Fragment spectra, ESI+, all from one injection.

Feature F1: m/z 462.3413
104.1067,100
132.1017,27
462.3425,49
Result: Tentatively LDGCC 14:0, CCCCCCCCCCCCCC(=O)OCC(O)COC(OCC[N+](C)(C)C)C(=O)[O-] or a related isomer (C24H47NO7, [M+H]+). (p = 0.63). tR 16.2 min.
Ranked candidates for C24H47NO7 [M+H]+: LDGCC 14:0, CCCCCCCCCCCCCC(=O)OCC(O)COC(OCC[N+](C)(C)C)C(=O)[O-] (63%); other (37%)
Peaks: 104.1067 C5H14NO+; 132.1017 C6H14NO2+; 462.3425 C24H48NO7+ precursor

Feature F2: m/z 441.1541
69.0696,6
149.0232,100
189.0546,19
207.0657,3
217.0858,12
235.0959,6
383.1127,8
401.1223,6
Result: Tentatively pharacine, O=C1OCCCCOC(=O)c2ccc(cc2)C(=O)OCCCCOC(=O)c2ccc1cc2 or a related isomer (C24H24O8, [M+H]+). Class: Benzene and substituted derivatives. (p = 0.51). tR 16.4 min.
Peaks: 69.0696 C5H9+; 149.0232 C8H5O3+; 189.0546 C11H9O3+; 217.0858 C13H13O3+; 235.0959 C13H15O4+; 383.1127 C21H19O7+; 401.1223 C21H21O8+

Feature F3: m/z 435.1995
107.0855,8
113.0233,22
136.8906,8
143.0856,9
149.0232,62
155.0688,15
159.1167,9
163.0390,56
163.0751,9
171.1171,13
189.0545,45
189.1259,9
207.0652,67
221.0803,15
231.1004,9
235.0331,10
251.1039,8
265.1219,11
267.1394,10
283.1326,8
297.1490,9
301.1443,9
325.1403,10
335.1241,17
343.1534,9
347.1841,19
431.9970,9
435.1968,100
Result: Ion C21H32NaO8+, likely [M+Na]+ of C21H32O8; structure open. This scan alone may not settle the call. (p = 0.80). tR 16.4 min.
Peaks: 107.0855 C8H11+; 113.0233 C5H5O3+; 143.0856 C11H11+; 149.0232 C8H5O3+; 159.1167 C12H15+; 163.0390 C9H7O3+; 163.0751 C10H11O2+; 171.1171 C13H15+; 189.0545 C11H9O3+; 207.0652 C11H11O4+; 221.0803 C12H13O4+; 231.1004 C14H15O3+; 265.1219 C18H17O2+; 283.1326 C18H19O3+; 343.1534 C20H23O5+; 347.1841 C20H27O5+; 435.1968 C21H32NaO8+ precursor

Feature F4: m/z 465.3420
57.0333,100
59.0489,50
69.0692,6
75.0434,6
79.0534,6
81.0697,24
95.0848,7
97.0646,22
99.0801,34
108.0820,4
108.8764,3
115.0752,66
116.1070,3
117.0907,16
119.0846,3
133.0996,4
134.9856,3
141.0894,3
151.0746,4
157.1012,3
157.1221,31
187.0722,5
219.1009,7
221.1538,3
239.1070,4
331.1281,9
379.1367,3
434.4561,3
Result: Ion C24H49O8+, likely [M+H]+ of C24H48O8; structure open. Class: Organooxygen compounds. (p = 0.87). tR 16.6 min.
Ranked candidates: C=CCOCC(C)OCC(C)OCC(C)OCC(C)OCC(C)OCC(C)OCC(C)O as [M+H]+ (in silico) (16%); PPG (8), CC(O)COC(C)COC(C)COC(C)COC(C)COC(C)COC(C)COC(C)CO as [M+H-H2O]+ (10%); other (74%)
Peaks: 57.0333 C3H5O+; 59.0489 C3H7O+; 69.0692 C5H9+; 75.0434 C3H7O2+; 79.0534 C6H7+; 81.0697 C6H9+; 95.0848 C7H11+; 97.0646 C6H9O+; 99.0801 C6H11O+; 115.0752 C6H11O2+; 117.0907 C6H13O2+; 157.1221 C9H17O2+; 219.1009 C13H15O3+

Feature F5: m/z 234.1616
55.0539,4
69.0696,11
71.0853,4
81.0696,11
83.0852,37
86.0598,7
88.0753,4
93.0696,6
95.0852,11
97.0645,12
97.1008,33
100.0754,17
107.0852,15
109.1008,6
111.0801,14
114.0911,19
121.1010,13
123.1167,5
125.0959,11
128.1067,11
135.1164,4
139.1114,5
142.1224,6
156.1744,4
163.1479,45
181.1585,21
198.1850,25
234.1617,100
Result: Ion formula probably C12H25ClNO+. (p = 0.79). tR 16.7 min.
Peaks: 55.0539 C4H7+; 69.0696 C5H9+; 71.0853 C5H11+; 81.0696 C6H9+; 83.0852 C6H11+; 86.0598 C4H8NO+; 88.0753 C4H10NO+; 93.0696 C7H9+; 95.0852 C7H11+; 97.0645 C6H9O+; 97.1008 C7H13+; 100.0754 C5H10NO+; 107.0852 C8H11+; 109.1008 C8H13+; 111.0801 C7H11O+; 114.0911 C6H12NO+; 121.1010 C9H13+; 123.1167 C9H15+; 125.0959 C8H13O+; 128.1067 C7H14NO+; 142.1224 C8H16NO+; 156.1744 C10H22N+; 198.1850 C12H24NO+; 234.1617 C12H25ClNO+ precursor

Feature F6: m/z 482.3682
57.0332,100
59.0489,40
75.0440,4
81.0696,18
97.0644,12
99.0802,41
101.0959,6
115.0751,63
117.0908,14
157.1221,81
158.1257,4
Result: Ion C24H52NO8+, likely [M+NH4]+ of C24H48O8; structure open. (p = 0.89). tR 16.8 min.
Ranked candidates for C24H48O8 [M+NH4]+: C=CCOCC(C)OCC(C)OCC(C)OCC(C)OCC(C)OCC(C)OCC(C)O (in silico) (22%); other (78%)
Peaks: 57.0332 C3H5O+; 59.0489 C3H7O+; 75.0440 C3H7O2+; 81.0696 C6H9+; 97.0644 C6H9O+; 99.0802 C6H11O+; 101.0959 C6H13O+; 115.0751 C6H11O2+; 117.0908 C6H13O2+; 157.1221 C9H17O2+

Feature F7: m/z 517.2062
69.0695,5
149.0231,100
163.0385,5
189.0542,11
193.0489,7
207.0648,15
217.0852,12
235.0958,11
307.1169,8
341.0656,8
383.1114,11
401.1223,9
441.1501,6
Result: Ion C27H33O10+, likely [M+H]+ of C27H32O10; structure open. (p = 0.72). tR 16.8 min.
Peaks: 69.0695 C5H9+; 149.0231 C8H5O3+; 163.0385 C9H7O3+; 189.0542 C11H9O3+; 193.0489 C10H9O4+; 207.0648 C11H11O4+; 217.0852 C13H13O3+; 235.0958 C13H15O4+; 307.1169 C16H19O6+; 341.0656 C18H13O7+; 383.1114 C21H19O7+; 401.1223 C21H21O8+

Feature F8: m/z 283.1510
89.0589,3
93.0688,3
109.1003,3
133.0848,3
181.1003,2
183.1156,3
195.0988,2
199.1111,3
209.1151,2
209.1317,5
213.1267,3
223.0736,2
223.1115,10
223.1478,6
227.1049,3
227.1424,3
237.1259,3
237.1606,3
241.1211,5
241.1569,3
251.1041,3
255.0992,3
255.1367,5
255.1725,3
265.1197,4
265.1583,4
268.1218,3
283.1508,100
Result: Ion formula probably C13H24NaO5+. This spectrum alone may not be enough to confirm it. tR 17.0 min.

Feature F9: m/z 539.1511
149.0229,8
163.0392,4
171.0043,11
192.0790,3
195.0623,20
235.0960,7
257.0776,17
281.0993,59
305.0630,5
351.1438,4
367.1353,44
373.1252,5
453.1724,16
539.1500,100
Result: Ion C26H28NaO11+, likely [M+Na]+ of C26H28O11; structure open. (p = 0.84). tR 17.1 min.
Ranked candidates for C26H28O11 [M+Na]+: O=C1OCCOCCOCCOC(=O)c2ccccc2C(=O)OCCOCCOC(=O)c2ccccc21 (in silico) (10%); other (90%)
Peaks: 149.0229 C8H5O3+; 163.0392 C9H7O3+; 195.0623 C8H12NaO4+; 235.0960 C13H15O4+; 257.0776 C13H14NaO4+; 281.0993 C12H18NaO6+; 305.0630 C13H14NaO7+; 351.1438 C18H23O7+; 373.1252 C18H22NaO7+; 539.1500 C26H28NaO11+ precursor

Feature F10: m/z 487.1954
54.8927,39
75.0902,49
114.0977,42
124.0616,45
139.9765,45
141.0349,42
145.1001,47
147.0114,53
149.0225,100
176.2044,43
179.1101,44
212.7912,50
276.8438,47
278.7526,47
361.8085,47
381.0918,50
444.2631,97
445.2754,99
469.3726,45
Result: Ion formula C26H31O9+; adduct and structure open. This scan alone may not settle the call. tR 17.4 min.

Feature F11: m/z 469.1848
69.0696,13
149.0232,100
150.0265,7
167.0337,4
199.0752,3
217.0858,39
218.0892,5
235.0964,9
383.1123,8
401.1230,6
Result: Ion formula probably C26H29O8+. (p = 0.58). tR 17.4 min.
Peaks: 69.0696 C5H9+; 149.0232 C8H5O3+; 217.0858 C13H13O3+; 235.0964 C13H15O4+; 383.1123 C21H19O7+; 401.1230 C21H21O8+

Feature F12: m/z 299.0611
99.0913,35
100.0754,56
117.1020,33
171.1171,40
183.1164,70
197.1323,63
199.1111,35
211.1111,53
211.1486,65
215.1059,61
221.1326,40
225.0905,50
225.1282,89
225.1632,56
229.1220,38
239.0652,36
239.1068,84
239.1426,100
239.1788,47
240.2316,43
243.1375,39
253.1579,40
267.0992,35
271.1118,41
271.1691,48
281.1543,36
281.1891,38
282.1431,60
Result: Likely calcium adduct ion: CaC12H19O4S+. (p = 0.53). tR 17.4 min.

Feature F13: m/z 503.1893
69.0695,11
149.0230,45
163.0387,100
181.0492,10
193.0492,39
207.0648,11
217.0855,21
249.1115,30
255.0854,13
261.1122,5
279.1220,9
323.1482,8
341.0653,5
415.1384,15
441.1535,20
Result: Ion formula probably C24H32NaO10+. This scan alone may not settle the call. (p = 0.66). tR 17.4 min.
Peaks: 69.0695 C5H9+; 149.0230 C8H5O3+; 163.0387 C9H7O3+; 181.0492 C9H9O4+; 193.0492 C10H9O4+; 207.0648 C11H11O4+; 217.0855 C13H13O3+; 249.1115 C14H17O4+; 255.0854 C12H15O6+; 261.1122 C15H17O4+; 279.1220 C15H19O5+; 323.1482 C17H23O6+; 415.1384 C22H23O8+

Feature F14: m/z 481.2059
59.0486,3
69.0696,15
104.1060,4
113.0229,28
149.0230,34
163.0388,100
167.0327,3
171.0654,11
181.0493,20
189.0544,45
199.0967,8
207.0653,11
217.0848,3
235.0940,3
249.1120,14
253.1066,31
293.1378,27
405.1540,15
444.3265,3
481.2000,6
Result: Ion C24H33O10+, likely [M+H]+ of C24H32O10; structure open. (p = 0.73). tR 17.5 min.
Peaks: 69.0696 C5H9+; 113.0229 C5H5O3+; 149.0230 C8H5O3+; 163.0388 C9H7O3+; 171.0654 C8H11O4+; 181.0493 C9H9O4+; 189.0544 C11H9O3+; 199.0967 C10H15O4+; 207.0653 C11H11O4+; 249.1120 C14H17O4+; 253.1066 C13H17O5+; 293.1378 C16H21O5+; 405.1540 C21H25O8+

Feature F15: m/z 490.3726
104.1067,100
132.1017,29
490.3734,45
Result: [M+H]+ of C26H51NO7; probably LDGCC 16:0, CCCCCCCCCCCCCCCC(=O)OCC(O)COC(OCC[N+](C)(C)C)C(=O)[O-] or a near isomer. (p = 0.84). tR 17.8 min.
Ranked candidates for C26H51NO7 [M+H]+: LDGCC 16:0, CCCCCCCCCCCCCCCC(=O)OCC(O)COC(OCC[N+](C)(C)C)C(=O)[O-] (84%); other (16%)
Peaks: 104.1067 C5H14NO+; 132.1017 C6H14NO2+; 490.3734 C26H52NO7+ precursor

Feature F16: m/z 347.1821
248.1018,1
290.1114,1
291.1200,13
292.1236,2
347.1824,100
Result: Ion formula probably C18H28NaO5+. (p = 0.72). tR 17.8 min.
Peaks: 291.1200 C14H20NaO5+; 347.1824 C18H28NaO5+ precursor

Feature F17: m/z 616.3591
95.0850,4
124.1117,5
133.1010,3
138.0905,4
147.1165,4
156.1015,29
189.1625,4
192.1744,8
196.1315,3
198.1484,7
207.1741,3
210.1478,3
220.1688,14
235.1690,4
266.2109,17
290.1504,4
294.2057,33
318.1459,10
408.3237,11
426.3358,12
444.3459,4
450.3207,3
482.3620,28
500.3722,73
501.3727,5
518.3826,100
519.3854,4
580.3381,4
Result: Precursor loses H3PO4 to 518.3826. Low-mass fragments fit 156.1015 C8H14NO2+. No confident formula. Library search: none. tR 17.8 min.

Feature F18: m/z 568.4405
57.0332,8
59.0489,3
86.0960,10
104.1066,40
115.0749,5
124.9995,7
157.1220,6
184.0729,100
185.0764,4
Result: Low-mass fragments fit 157.1220 C9H17O2+, 104.1066 C5H14NO+, 86.0960 C5H12N+, 57.0332 C3H5O+. Possible markers: 104.1066 (choline). No confident formula. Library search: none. tR 17.9 min.

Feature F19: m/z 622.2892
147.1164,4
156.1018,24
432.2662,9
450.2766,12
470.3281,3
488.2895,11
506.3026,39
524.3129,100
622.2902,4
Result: Precursor loses H3PO4 to 524.3129. Low-mass fragments fit 156.1018 C8H14NO2+. No confident formula. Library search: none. tR 18.1 min.

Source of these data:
Source given for the study: environmental samples
Acquired on: Q Exactive
Preparation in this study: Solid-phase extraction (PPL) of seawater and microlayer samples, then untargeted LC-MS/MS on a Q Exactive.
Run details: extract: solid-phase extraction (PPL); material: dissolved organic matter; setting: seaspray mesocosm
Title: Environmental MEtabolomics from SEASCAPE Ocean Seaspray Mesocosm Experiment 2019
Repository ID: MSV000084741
